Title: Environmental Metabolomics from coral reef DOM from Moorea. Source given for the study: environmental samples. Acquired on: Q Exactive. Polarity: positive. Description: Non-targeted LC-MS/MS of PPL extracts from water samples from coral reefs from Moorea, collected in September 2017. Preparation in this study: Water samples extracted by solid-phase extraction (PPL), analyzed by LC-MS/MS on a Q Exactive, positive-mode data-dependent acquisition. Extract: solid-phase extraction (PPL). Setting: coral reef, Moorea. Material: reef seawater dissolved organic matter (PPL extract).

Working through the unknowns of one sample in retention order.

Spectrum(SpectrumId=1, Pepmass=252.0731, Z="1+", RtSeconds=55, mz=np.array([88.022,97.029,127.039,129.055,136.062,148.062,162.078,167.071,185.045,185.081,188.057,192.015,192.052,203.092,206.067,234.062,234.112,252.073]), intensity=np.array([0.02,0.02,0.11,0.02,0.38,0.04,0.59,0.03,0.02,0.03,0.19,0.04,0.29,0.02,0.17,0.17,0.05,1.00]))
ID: Likely 2-(9H-purin-6-ylamino)butanedioic acid, O=C(O)CC(Nc1ncnc2[nH]cnc12)C(=O)O (C9H9N5O4, [M+H]+). Class: Carboxylic acids and derivatives. Confidence 0.72.
Peak assignments: 252.073 precursor; 234.062 C9H8N5O3+ (H2O lost); 206.067 C8H8N5O2+ (CH2O2 lost); 192.052 C7H6N5O2+ (C2H4O2 lost); 188.057 C8H6N5O+ (CH2O2 + H2O lost); 162.078 C7H8N5+ (C2H2O4 lost); 148.062 C6H6N5+; 136.062 C5H6N5+ protonated adenine; 127.039 C6H7O3+
Ranked candidates for C9H9N5O4 [M+H]+: 2-(9H-purin-6-ylamino)butanedioic acid, O=C(O)CC(Nc1ncnc2[nH]cnc12)C(=O)O: 0.72; none of these: 0.28

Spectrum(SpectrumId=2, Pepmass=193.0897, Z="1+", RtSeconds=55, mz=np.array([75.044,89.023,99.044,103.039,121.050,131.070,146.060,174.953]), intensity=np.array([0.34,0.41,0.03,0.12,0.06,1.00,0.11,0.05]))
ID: Likely formula C8H17O3S ([M]+, ion C8H17O3S+). Confidence 0.74.
Peak assignments: 131.070 C6H11O3+ (C2H6S lost); 103.039 C4H7O3+ (C4H10S lost); 89.023 C3H5O3+; 75.044 C3H7O2+
Ranked candidates for C8H17O3S [M]+: COC(=O)C(O)CCC[S+](C)C (in silico): 0.12; COC(=O)C(CC[S+](C)C)OC (in silico): 0.03; none of these: 0.85

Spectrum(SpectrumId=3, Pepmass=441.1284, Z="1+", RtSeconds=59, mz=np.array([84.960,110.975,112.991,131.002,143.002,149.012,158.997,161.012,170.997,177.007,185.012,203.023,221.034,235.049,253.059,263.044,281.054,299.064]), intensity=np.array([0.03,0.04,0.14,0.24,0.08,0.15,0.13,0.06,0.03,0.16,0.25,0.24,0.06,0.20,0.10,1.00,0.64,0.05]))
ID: Reads as metal adduct ion. Confidence 0.80.

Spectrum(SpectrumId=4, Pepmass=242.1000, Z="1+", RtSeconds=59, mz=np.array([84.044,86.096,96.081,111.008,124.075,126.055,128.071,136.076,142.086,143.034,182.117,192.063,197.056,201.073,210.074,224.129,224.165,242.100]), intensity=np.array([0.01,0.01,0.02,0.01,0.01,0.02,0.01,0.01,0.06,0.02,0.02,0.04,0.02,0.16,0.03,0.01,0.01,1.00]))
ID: Best ion formula, uncertain: C9H17NNaO5+. This scan alone may not settle the call. Confidence 0.71.
Peak assignments: 242.100 precursor; 210.074 C8H13NNaO4+ (CH4O lost); 201.073 C7H14NaO5+ (C2H3N lost); 143.034 C6H7O4+ (C3H10NNaO lost); 142.086 C7H12NO2+; 136.076 C8H10NO+; 128.071 C6H10NO2+; 126.055 C6H8NO2+; 124.075 C7H10NO+; 111.008 C5H3O3+; 96.081 C6H10N+; 86.096 C5H12N+; 84.044 C4H6NO+

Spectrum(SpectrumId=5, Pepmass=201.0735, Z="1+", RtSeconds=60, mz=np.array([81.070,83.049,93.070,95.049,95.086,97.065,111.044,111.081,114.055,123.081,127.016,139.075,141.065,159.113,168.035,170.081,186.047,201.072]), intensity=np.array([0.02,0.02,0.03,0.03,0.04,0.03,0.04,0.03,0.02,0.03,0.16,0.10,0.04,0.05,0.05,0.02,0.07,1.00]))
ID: No annotation.

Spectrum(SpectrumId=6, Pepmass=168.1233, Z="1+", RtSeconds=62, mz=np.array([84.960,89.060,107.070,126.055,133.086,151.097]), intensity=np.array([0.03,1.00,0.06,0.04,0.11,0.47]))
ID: Likely Triethylene glycol, OCCOCCOCCO (C6H14O4, [M+NH4]+). Class: Organooxygen compounds. Confidence 0.81.
Peak assignments: 151.097 C6H15O4+ (NH3 lost); 133.086 C6H13O3+ (H2O + NH3 lost); 107.070 C4H11O3+ (C2H7NO lost); 89.060 C4H9O2+ (C2H9NO2 lost)
Ranked candidates for C6H14O4 [M+NH4]+: Triethylene glycol, OCCOCCOCCO: 0.81; none of these: 0.19

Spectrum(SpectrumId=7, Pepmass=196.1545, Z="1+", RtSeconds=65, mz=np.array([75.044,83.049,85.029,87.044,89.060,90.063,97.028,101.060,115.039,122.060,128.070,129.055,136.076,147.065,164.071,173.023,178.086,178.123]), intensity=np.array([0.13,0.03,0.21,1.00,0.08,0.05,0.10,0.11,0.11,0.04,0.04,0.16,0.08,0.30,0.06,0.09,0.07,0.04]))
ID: Likely formula C8H18O4 ([M+NH4]+, ion C8H22NO4+). Confidence 0.84.
Peak assignments: 101.060 C5H9O2+ (C3H13NO2 lost); 89.060 C4H9O2+; 87.044 C4H7O2+; 85.029 C4H5O2+; 75.044 C3H7O2+

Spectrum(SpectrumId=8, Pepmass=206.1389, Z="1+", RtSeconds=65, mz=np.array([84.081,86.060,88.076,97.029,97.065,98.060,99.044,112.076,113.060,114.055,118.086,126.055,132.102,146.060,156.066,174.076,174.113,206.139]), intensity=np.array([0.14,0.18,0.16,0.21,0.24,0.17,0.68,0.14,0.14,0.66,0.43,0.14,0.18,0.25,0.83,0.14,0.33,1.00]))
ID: Composition C9H20NO4+; not identified further. Confidence 0.94.
Peak assignments: 206.139 precursor; 174.113 C8H16NO3+ (CH4O lost); 132.102 C6H14NO2+ (C3H6O2 lost); 126.055 C6H8NO2+ (C3H12O2 lost); 118.086 C5H12NO2+ (C4H8O2 lost); 113.060 C6H9O2+ (C3H11NO2 lost); 112.076 C6H10NO+ (C3H10O3 lost); 99.044 C5H7O2+; 98.060 C5H8NO+; 97.065 C6H9O+; 97.029 C5H5O2+; 88.076 C4H10NO+; 86.060 C4H8NO+; 84.081 C5H10N+

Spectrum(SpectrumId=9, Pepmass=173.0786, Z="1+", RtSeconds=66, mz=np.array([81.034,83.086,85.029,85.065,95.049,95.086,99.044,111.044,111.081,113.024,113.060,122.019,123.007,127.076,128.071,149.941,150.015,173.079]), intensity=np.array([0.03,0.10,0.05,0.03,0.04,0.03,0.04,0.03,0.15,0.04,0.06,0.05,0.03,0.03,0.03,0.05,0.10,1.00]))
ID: Best ion formula, uncertain: C6H14NaO4+. This scan alone may not settle the call.

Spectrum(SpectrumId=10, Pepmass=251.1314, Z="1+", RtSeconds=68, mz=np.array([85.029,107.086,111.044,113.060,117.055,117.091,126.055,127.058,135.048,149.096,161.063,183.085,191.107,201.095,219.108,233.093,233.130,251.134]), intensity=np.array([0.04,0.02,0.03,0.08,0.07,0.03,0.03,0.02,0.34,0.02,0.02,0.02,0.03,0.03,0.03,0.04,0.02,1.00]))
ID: Ranked ion formulas (unconfirmed): C11H23O4S+ (score 0.81, explains 62%). The first would be C11H22O4S as [M+H]+. Under C11H23O4S+: fragments: 201.095 C10H17O2S+, 161.063 C7H13O2S+, 149.096 C10H13O+, 135.048 C5H11O2S+, 127.058 C7H11S+, 117.091 C6H13O2+, 117.055 C5H9O3+, 113.060 C6H9O2+, 111.044 C6H7O2+, 107.086 C8H11+, 85.029 C4H5O2+.

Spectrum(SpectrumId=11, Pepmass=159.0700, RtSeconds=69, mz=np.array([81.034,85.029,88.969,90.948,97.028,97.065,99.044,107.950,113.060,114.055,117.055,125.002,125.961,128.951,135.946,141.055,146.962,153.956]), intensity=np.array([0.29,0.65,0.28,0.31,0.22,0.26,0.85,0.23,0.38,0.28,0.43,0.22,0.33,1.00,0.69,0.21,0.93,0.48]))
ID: Reads as inorganic or metal-containing ion. This scan alone may not settle the call. Confidence 0.78.

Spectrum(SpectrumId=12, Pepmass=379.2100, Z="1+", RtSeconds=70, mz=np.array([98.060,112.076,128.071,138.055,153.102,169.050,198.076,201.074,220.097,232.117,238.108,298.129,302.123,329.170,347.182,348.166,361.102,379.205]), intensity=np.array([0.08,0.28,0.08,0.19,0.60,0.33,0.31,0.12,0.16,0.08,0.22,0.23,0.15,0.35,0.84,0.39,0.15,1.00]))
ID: Low-mass fragments fit 153.102 C8H13N2O+, 138.055 C7H8NO2+, 128.071 C6H10NO2+, 112.076 C6H10NO+, 98.060 C5H8NO+.

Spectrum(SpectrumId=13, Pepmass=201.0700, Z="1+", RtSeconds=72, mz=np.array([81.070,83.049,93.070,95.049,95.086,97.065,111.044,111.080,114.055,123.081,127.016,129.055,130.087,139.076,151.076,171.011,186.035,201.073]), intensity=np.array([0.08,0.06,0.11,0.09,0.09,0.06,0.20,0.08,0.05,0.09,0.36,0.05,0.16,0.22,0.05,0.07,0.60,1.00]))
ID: Low-mass fragments fit 139.076 C8H11O2+, 123.081 C8H11O+, 114.055 C5H8NO2+, 111.080 C7H11O+, 111.044 C6H7O2+, 97.065 C6H9O+, 95.086 C7H11+, 95.049 C6H7O+, 93.070 C7H9+, 83.049 C5H7O+, 81.070 C6H9+.

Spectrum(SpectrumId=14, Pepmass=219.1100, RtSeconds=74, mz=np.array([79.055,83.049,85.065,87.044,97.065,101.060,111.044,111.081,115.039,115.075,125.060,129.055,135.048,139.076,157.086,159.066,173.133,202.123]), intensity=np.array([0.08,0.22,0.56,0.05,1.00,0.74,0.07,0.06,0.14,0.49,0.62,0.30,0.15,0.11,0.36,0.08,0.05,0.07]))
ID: Low-mass fragments fit 159.066 C7H11O4+, 157.086 C8H13O3+, 139.076 C8H11O2+, 125.060 C7H9O2+, 115.075 C6H11O2+, 111.081 C7H11O+, 111.044 C6H7O2+, 101.060 C5H9O2+, 97.065 C6H9O+, 87.044 C4H7O2+, 85.065 C5H9O+, 83.049 C5H7O+, 79.055 C6H7+.

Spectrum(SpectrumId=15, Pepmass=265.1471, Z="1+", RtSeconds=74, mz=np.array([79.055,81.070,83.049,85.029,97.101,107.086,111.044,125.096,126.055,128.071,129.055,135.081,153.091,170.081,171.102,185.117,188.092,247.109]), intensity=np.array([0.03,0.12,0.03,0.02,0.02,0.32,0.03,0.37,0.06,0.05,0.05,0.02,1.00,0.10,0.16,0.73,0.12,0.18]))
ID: Ranked ion formulas (unconfirmed): C12H25O4S+ (score 0.83, explains 75%). The first would be C12H24O4S as [M+H]+. Under C12H25O4S+: fragments: 185.117 C10H17O3+, 171.102 C9H15O3+, 153.091 C9H13O2+, 129.055 C6H9O3+, 125.096 C8H13O+, 107.086 C8H11+, 81.070 C6H9+.

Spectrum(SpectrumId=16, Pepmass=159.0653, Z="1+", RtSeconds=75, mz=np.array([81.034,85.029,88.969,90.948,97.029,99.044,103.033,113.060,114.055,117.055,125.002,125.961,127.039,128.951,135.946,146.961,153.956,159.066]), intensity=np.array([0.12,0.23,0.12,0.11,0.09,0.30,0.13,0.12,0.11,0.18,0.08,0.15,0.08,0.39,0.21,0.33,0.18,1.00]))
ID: Composition C7H11O4+; not identified further. Possibly formed in the source.

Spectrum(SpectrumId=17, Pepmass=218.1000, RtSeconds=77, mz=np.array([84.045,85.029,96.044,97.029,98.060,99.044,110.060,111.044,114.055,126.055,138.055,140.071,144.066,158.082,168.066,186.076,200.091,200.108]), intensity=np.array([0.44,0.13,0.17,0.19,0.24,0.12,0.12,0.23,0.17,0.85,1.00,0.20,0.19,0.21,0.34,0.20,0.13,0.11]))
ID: Likely formula C9H15NO5 ([M+H]+, ion C9H16NO5+). Confidence 0.76.
Peak assignments: 200.091 C9H14NO4+ (H2O lost); 186.076 C8H12NO4+ (CH4O lost); 168.066 C8H10NO3+ (CH6O2 lost); 158.082 C7H12NO3+ (C2H4O2 lost); 144.066 C6H10NO3+ (C3H6O2 lost); 140.071 C7H10NO2+ (C2H6O3 lost); 138.055 C7H8NO2+ (C2H8O3 lost); 126.055 C6H8NO2+ (C3H8O3 lost); 114.055 C5H8NO2+; 111.044 C6H7O2+; 110.060 C6H8NO+; 99.044 C5H7O2+; 98.060 C5H8NO+; 97.029 C5H5O2+; 96.044 C5H6NO+; 85.029 C4H5O2+; 84.045 C4H6NO+

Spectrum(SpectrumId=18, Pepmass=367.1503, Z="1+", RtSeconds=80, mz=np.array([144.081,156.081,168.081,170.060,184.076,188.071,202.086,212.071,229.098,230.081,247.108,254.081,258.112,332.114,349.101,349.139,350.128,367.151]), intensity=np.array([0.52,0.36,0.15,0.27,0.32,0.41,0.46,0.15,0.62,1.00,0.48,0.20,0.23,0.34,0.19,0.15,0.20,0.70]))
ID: Neutral losses: H2O to 349.139, H2O + NH3 to 332.114. Ranked ion formulas (unconfirmed): C17H23N2O7+ (score 0.92, explains 88%). The first would be C17H22N2O7 as [M+H]+. Under C17H23N2O7+: fragment formulas: 349.139 C17H21N2O6+, 332.114 C17H18NO6+, 258.112 C15H16NO3+, 254.081 C15H12NO3+, 247.108 C13H15N2O3+, 230.081 C13H12NO3+, 229.098 C13H13N2O2+, 202.086 C12H12NO2+, 188.071 C11H10NO2+, 184.076 C12H10NO+, 170.060 C11H8NO+, 168.081 C12H10N+, 156.081 C11H10N+, 144.081 C10H10N+.

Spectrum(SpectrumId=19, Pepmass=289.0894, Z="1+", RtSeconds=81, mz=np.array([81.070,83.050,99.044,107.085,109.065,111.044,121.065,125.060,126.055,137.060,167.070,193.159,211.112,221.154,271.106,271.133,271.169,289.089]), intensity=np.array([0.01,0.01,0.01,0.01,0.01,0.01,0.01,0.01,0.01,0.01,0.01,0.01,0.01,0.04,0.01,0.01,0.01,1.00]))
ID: Best ion formula, uncertain: C10H18NaO8+. Another ion of the same compound would help confirm this.

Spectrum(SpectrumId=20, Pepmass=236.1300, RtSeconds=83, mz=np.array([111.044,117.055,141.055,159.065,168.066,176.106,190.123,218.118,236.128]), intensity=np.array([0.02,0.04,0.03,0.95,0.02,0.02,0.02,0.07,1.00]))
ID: Best ion formula, uncertain: C13H18NO3+.

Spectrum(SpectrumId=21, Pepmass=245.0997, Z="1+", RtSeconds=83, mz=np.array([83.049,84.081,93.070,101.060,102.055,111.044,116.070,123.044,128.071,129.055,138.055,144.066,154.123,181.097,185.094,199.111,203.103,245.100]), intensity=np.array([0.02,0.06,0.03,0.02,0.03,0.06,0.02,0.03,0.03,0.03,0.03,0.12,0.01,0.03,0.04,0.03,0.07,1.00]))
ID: Low-mass fragments fit 138.055 C7H8NO2+, 128.071 C6H10NO2+, 116.070 C5H10NO2+, 102.055 C4H8NO2+, 101.060 C5H9O2+, 93.070 C7H9+, 84.081 C5H10N+, 83.049 C5H7O+.

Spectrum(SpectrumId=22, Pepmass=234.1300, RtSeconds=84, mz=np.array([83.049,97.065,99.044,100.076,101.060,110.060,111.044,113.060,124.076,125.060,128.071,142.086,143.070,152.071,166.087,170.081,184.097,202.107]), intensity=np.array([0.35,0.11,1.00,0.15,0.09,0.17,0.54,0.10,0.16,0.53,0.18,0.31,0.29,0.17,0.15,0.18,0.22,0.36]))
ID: Not annotated.

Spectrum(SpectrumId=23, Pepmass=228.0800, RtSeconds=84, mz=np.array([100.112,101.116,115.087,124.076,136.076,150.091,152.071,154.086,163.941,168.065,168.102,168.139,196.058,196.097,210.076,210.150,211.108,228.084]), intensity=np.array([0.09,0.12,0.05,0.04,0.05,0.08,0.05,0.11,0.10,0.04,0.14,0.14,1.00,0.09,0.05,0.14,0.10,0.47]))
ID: Low-mass fragments fit 168.102 C9H14NO2+, 154.086 C8H12NO2+, 150.091 C9H12NO+, 115.087 C5H11N2O+, 100.112 C6H14N+.

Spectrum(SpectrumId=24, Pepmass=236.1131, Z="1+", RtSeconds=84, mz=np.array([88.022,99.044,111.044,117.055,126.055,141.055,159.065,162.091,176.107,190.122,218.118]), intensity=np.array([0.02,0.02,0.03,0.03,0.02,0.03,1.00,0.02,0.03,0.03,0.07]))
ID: Likely triacetin, CC(=O)OCC(COC(C)=O)OC(C)=O (C9H14O6, [M+NH4]+). Confidence 0.80.
Peak assignments: 159.065 C7H11O4+ (C2H7NO2 lost)
Ranked candidates for C9H14O6 [M+NH4]+: triacetin, CC(=O)OCC(COC(C)=O)OC(C)=O: 0.80; 1,1-diacetyloxypropan-2-yl acetate, CC(=O)OC(C)C(OC(C)=O)OC(C)=O: 0.04; none of these: 0.16

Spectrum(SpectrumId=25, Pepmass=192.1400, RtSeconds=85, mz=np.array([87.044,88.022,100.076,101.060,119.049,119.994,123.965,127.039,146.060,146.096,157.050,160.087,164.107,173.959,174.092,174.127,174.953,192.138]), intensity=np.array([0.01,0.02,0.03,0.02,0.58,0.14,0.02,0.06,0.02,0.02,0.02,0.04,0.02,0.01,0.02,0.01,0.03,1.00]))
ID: Best ion formula, uncertain: C12H18NO+. Confidence 0.86.
Peak assignments: 192.138 precursor; 119.049 C8H7O+ (C4H11N lost); 100.076 C5H10NO+ (C7H8 lost)
